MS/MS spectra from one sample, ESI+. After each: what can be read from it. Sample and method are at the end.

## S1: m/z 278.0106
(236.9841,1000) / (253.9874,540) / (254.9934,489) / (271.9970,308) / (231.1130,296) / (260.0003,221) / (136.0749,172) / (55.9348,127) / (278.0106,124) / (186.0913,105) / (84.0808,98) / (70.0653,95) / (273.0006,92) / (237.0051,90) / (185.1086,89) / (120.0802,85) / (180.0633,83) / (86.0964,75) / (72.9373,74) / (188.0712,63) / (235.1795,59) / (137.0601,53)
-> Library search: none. No formula scored well. Neutral losses: H2O to 260.0003. Small ions: 70.0653 C4H8N+. Retention 75 s.

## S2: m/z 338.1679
(338.1680,1000) "precursor" / (122.0712,864) "C6H8N3+" / (130.0650,729) "C9H8N+" / (225.0846,503) "C8H14N2NaO4+" / (60.0561,497) / (308.1581,433) "C13H23N3NaO4+ (CH2O lost)" / (84.0807,323) "C5H10N+" / (120.0807,291) "C8H10N+" / (127.0864,271) "C6H11N2O+" / (180.1133,246) "C9H14N3O+" / (166.0861,240) "C9H12NO2+" / (72.0810,123) "C4H10N+" / (195.0733,118) "C7H12N2NaO3+" / (83.0604,109) "C4H7N2+" / (128.0318,86) "C3H7NNaO3+" / (208.1074,84) "C10H14N3O2+" / (130.0861,71) "C6H12NO2+" / (164.0699,66) "C9H10NO2+" / (176.1076,66) "C11H14NO+" / (70.0653,64) "C4H8N+" / (188.9061,61) / (324.8855,61)
-> C14H25N3NaO5+; most likely C14H25N3O5 as [M+Na]+. No structure assigned. Estimated probability 0.86. Retention 76 s.

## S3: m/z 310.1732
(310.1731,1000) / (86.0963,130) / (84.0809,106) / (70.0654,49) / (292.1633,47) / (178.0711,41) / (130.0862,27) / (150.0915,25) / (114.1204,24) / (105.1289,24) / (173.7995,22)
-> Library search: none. Tentative formulas, best first: C13H25N3NaO4+ 0.32. Neutral losses: H2O to 292.1633. Small ions: 130.0862 C6H12NO2+, 86.0963 C5H12N+, 84.0809 C5H10N+, 70.0654 C4H8N+. Possible markers: 86.0963 (leucine or isoleucine immonium), 84.0809 (lysine or pipecolate immonium), 70.0654 (proline immonium). Retention 76 s.

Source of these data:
Species: Homo sapiens
Acquired on: Q Exactive
Study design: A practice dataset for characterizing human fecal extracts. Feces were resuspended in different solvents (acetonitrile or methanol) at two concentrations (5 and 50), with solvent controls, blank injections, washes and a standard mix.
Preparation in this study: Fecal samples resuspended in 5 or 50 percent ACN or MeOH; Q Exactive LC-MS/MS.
Sample metadata: extract: 5% methanol; material: feces
Data set: Fecal characterization test dataset
Repository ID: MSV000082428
